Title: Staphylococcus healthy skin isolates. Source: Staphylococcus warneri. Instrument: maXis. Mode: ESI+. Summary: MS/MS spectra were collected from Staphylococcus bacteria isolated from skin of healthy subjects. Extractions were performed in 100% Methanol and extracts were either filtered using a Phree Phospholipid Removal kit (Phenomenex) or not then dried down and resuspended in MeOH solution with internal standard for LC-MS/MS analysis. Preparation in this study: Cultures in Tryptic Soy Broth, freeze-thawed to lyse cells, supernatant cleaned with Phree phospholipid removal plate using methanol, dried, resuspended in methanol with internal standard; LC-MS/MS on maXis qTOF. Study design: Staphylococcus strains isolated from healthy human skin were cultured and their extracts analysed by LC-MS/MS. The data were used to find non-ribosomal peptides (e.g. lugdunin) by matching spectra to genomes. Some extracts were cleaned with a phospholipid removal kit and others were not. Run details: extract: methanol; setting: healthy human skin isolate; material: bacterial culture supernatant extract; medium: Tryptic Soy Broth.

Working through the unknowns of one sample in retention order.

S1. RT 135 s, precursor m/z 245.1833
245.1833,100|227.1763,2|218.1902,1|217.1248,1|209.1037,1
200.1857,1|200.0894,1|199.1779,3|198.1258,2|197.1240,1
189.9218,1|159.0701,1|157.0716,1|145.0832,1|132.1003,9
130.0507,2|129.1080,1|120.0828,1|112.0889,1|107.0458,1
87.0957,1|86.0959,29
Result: Likely formula C12H24N2O3 ([M+H]+, ion C12H25N2O3+). Likely class: Carboxylic acids and derivatives. (p = 0.70).
Structure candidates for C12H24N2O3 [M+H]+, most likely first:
- Leucylleucine, CC(C)CC(N)C(=O)NC(CC(C)C)C(=O)O, p=0.18
- H-Leu-Ile-OH, CCC(C)C(NC(=O)C(N)CC(C)C)C(=O)O, p=0.06
- none of these, p=0.76
Peak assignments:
- 86.0959 = C5H12N+ (C7H13NO3 lost)
- 130.0507 = C5H8NO3+ (C7H17N lost)
- 132.1003 = C6H14NO2+ (C6H11NO lost)
- 199.1779 = C11H23N2O+ (CH2O2 lost)
- 227.1763 = C12H23N2O2+ (H2O lost)
- 245.1833 = C12H25N2O3+ precursor

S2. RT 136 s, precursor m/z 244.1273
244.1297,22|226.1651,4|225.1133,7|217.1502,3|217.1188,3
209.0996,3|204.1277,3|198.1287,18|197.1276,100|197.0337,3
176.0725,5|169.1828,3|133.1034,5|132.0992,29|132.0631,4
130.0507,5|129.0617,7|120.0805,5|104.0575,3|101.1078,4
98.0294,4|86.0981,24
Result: Best ion formula, uncertain: C10H18N3O4+. A better scan would help confirm this.

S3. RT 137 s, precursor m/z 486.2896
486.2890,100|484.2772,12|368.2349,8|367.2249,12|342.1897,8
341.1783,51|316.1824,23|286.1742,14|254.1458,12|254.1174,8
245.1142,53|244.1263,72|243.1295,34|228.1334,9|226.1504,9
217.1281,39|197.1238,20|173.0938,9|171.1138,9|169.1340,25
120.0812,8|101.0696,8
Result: Best ion formula, uncertain: C22H40N5O7+. A better scan would help confirm this. (p = 0.74).
Peak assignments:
- 120.0812 = C8H10N+
- 169.1340 = C9H17N2O+
- 171.1138 = C8H15N2O2+
- 197.1238 = C5H17N4O4+
- 217.1281 = C8H17N4O3+
- 226.1504 = C6H20N5O4+
- 228.1334 = C10H18N3O3+
- 243.1295 = C6H19N4O6+
- 254.1174 = C16H16NO2+
- 254.1458 = C7H20N5O5+
- 316.1824 = C9H26N5O7+ (C13H14 lost)
- 342.1897 = C17H28NO6+ (C5H12N4O lost)
- 367.2249 = C19H31N2O5+ (C3H9N3O2 lost)
- 368.2349 = C15H34N3O7+ (C7H6N2 lost)
- 486.2890 = C22H40N5O7+ precursor

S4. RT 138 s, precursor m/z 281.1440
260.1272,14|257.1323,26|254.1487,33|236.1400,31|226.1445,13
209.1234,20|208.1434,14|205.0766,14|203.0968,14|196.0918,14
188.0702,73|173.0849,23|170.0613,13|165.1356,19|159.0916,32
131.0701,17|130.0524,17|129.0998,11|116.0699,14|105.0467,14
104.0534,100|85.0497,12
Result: Losses from the precursor: C6H6 to 203.0968. Small ions: 116.0699 C5H10NO2+.

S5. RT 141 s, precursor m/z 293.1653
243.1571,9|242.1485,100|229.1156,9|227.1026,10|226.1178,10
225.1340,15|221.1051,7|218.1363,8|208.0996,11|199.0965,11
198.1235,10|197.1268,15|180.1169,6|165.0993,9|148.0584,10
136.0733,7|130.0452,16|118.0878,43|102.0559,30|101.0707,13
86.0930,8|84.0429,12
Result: Small ions: 118.0878 C5H12NO2+, 102.0559 C4H8NO2+, 101.0707 C4H9N2O+.

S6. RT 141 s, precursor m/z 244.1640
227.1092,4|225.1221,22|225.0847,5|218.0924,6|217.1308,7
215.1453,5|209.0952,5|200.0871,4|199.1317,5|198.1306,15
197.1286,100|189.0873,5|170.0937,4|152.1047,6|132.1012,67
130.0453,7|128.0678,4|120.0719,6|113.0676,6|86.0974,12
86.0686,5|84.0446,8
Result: Tentative formulas, best first: C11H22N3O3+ 0.10. Small ions: 86.0974 C5H12N+.

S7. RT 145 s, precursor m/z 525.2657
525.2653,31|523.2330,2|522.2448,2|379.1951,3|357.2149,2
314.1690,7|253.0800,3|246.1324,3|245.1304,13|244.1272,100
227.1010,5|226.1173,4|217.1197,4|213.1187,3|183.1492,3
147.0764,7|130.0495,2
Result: Likely formula C23H36N6O8 ([M+H]+, ion C23H37N6O8+). Likely class: Polypeptides. (p = 0.86).
Structure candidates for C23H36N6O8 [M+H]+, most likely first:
- CC(C)CC(NC(=O)CNC(=O)C1CCC(=O)N1)C(=O)N1CCCC1C(=O)NC(CCC(N)=O)C(=O)O (in silico), p=0.06
- CCC(C)C(NC(=O)CNC(=O)C1CCC(=O)N1)C(=O)N1CCCC1C(=O)NC(CCC(N)=O)C(=O)O (in silico), p=0.04
- none of these, p=0.90
Peak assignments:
- 147.0764 = C5H11N2O3+
- 226.1173 = C10H16N3O3+
- 525.2653 = C23H37N6O8+ precursor

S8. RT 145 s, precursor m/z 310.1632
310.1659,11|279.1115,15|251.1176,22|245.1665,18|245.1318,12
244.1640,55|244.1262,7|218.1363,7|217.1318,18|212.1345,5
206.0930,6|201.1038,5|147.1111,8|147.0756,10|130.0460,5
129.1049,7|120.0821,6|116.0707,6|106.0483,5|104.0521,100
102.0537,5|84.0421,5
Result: Small ions: 147.1111 C6H15N2O2+, 116.0707 C5H10NO2+, 106.0483 C3H8NO3+, 102.0537 C4H8NO2+.

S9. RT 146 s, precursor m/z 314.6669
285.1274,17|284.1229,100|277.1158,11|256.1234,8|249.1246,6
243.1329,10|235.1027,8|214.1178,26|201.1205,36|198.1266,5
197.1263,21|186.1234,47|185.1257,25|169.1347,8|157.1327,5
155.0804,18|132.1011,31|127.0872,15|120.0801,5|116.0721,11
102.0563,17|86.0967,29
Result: Small ions: 102.0563 C4H8NO2+, 86.0967 C5H12N+. Commonly read as 86.0967 (leucine or isoleucine immonium), though other structures fit.

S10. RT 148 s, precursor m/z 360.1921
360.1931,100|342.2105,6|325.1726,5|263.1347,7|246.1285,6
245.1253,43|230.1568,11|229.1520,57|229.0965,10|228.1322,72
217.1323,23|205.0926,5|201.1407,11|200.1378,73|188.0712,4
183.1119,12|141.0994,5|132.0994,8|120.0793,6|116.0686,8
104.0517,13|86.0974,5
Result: Tentatively Pro-Phe-Pro, O=C(NC(Cc1ccccc1)C(=O)N1CCCC1C(=O)O)C1CCCN1 or a related isomer (C19H25N3O4, [M+H]+). Likely class: Polypeptides. A better scan would help confirm this. (p = 0.61).
Structure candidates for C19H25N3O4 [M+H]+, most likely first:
- Pro-Phe-Pro, O=C(NC(Cc1ccccc1)C(=O)N1CCCC1C(=O)O)C1CCCN1, p=0.61
- Phe-Pro-Pro, NC(Cc1ccccc1)C(=O)N1CCCC1C(=O)N1CCCC1C(=O)O, p=0.06
- none of these, p=0.33
Peak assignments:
- 86.0974 = C5H12N+
- 116.0686 = C5H10NO2+
- 120.0793 = C8H10N+
- 183.1119 = C9H15N2O2+ (C10H11NO2 lost)
- 188.0712 = C11H10NO2+ (C8H16N2O2 lost)
- 200.1378 = C9H18N3O2+ (C10H8O2 lost)
- 217.1323 = C13H17N2O+ (C6H9NO3 lost)
- 228.1322 = C10H18N3O3+ (C9H8O lost)
- 229.0965 = C13H13N2O2+ (C6H13NO2 lost)
- 229.1520 = C11H21N2O3+ (C8H5NO lost)
- 245.1253 = C14H17N2O2+ (C5H9NO2 lost)
- 360.1931 = C19H26N3O4+ precursor

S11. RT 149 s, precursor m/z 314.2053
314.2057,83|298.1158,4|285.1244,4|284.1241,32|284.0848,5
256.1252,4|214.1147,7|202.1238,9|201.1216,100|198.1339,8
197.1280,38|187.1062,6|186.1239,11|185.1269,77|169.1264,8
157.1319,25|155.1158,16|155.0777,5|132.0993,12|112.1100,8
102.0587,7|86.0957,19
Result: Ion formula C15H28N3O4+; adduct and structure open. Likely class: Carboxylic acids and derivatives. A better scan would help confirm this. (p = 0.97).
Peak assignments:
- 86.0957 = C5H12N+
- 112.1100 = C7H14N+
- 155.1158 = C8H15N2O+ (C7H13NO3 lost)
- 157.1319 = C8H17N2O+ (C7H11NO3 lost)
- 185.1269 = C9H17N2O2+ (C6H11NO2 lost)
- 186.1239 = C8H16N3O2+ (C7H12O2 lost)
- 187.1062 = C8H15N2O3+ (C7H13NO lost)
- 197.1280 = C10H17N2O2+ (C5H11NO2 lost)
- 201.1216 = C9H17N2O3+ (C6H11NO lost)
- 314.2057 = C15H28N3O4+ precursor

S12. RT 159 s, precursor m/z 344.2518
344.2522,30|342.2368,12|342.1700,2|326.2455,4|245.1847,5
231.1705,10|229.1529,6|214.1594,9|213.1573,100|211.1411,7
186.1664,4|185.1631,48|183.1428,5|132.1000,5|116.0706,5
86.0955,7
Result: Tentatively Ile-Val-Leu, CCC(C)C(N)C(=O)NC(C(=O)NC(CC(C)C)C(=O)O)C(C)C or a related isomer (C17H33N3O4, [M+H]+). Likely class: Polypeptides. (p = 0.51).
Peak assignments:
- 86.0955 = C5H12N+
- 116.0706 = C5H10NO2+
- 132.1000 = C6H14NO2+
- 185.1631 = C10H21N2O+ (C7H13NO3 lost)
- 213.1573 = C11H21N2O2+ (C6H13NO2 lost)
- 229.1529 = C11H21N2O3+ (C6H13NO lost)
- 231.1705 = C11H23N2O3+ (C6H11NO lost)
- 245.1847 = C12H25N2O3+ (C5H9NO lost)
- 344.2522 = C17H34N3O4+ precursor

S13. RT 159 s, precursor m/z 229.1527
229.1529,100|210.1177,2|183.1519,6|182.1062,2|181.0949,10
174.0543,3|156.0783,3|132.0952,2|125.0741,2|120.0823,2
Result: Likely formula C11H20N2O3 ([M+H]+, ion C11H21N2O3+). A better scan would help confirm this. (p = 0.86).
Peak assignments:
- 120.0823 = C8H10N+ (C3H11NO3 lost)
- 181.0949 = C9H13N2O2+ (C2H8O lost)
- 229.1529 = C11H21N2O3+ precursor

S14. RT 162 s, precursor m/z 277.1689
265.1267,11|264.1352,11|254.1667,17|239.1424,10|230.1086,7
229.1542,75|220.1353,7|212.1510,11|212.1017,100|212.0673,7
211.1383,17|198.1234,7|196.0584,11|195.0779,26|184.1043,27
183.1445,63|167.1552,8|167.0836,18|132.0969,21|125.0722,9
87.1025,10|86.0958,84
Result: Small ions: 167.1552 C10H19N2+, 86.0958 C5H12N+. Commonly read as 86.0958 (leucine or isoleucine immonium), though other structures fit.

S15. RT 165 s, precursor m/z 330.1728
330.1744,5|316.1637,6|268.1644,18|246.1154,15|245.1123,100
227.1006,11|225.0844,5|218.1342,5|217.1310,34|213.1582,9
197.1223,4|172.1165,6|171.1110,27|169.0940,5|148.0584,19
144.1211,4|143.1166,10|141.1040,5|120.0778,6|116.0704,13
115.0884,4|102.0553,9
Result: Small ions: 116.0704 C5H10NO2+, 102.0553 C4H8NO2+.

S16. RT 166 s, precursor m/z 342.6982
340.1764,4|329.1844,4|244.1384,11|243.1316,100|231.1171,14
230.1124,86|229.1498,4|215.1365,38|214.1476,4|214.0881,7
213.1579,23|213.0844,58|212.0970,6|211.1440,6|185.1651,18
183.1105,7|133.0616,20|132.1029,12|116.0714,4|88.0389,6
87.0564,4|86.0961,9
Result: Small ions: 88.0389 C3H6NO2+, 86.0961 C5H12N+.

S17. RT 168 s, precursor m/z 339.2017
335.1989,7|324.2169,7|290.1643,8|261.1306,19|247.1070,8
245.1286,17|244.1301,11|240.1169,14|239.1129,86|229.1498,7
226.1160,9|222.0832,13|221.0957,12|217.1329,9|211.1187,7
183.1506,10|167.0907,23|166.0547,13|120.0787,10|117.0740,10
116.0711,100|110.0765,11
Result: Best ion formula, uncertain: C16H27N4O4+. (p = 0.77).
Peak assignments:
- 116.0711 = C5H10NO2+
- 167.0907 = C7H11N4O+ (C9H16O3 lost)
- 183.1506 = C10H19N2O+ (C6H8N2O3 lost)
- 211.1187 = C9H15N4O2+ (C7H12O2 lost)
- 217.1329 = C13H17N2O+ (C3H10N2O3 lost)
- 226.1160 = C10H16N3O3+ (C6H11NO lost)
- 239.1129 = C10H15N4O3+ (C6H12O lost)
- 245.1286 = C14H17N2O2+ (C2H10N2O2 lost)
- 247.1070 = C13H15N2O3+ (C3H12N2O lost)

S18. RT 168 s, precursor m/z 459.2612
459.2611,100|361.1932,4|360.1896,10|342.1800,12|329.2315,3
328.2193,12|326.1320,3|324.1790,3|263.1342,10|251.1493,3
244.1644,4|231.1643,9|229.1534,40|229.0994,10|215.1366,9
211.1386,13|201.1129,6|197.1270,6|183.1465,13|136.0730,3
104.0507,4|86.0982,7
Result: Best ion formula, uncertain: C21H39N4O5S+. (p = 0.56).
Peak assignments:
- 86.0982 = C5H12N+
- 104.0507 = C7H6N+
- 197.1270 = C10H17N2O2+
- 211.1386 = C6H19N4O4+
- 215.1366 = C10H19N2O3+
- 229.1534 = C11H21N2O3+
- 231.1643 = C10H23N4S+
- 244.1644 = C11H22N3O3+
- 251.1493 = C12H19N4O2+
- 263.1342 = C9H19N4O5+ (C12H20S lost)
- 324.1790 = C17H26NO5+ (C4H13N3S lost)
- 328.2193 = C16H30N3O4+ (C5H9NOS lost)
- 459.2611 = C21H39N4O5S+ precursor

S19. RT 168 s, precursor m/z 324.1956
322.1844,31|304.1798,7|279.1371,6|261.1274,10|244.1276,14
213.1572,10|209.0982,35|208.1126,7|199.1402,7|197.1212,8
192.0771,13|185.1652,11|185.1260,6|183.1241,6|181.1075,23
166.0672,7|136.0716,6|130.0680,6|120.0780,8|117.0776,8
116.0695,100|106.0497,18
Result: Small ions: 116.0695 C5H10NO2+.

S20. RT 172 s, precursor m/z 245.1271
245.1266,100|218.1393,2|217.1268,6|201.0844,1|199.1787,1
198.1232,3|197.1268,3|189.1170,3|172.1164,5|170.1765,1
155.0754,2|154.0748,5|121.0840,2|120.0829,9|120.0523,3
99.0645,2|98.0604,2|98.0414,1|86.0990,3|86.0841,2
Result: Best ion formula, uncertain: C14H17N2O2+.

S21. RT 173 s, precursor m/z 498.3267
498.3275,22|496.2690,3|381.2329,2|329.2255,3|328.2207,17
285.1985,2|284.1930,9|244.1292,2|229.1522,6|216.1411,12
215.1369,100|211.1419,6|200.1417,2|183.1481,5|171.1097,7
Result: Likely formula C24H43N5O6 ([M+H]+, ion C24H44N5O6+). (p = 0.84).
Peak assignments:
- 183.1481 = C10H19N2O+
- 229.1522 = C11H21N2O3+
- 284.1930 = C9H26N5O5+
- 498.3275 = C24H44N5O6+ precursor

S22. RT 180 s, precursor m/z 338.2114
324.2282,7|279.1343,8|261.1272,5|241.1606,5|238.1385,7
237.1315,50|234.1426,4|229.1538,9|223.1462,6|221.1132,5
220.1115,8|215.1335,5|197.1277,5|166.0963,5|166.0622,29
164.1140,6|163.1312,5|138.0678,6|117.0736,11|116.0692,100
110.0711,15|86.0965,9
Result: Small ions: 116.0692 C5H10NO2+, 86.0965 C5H12N+.
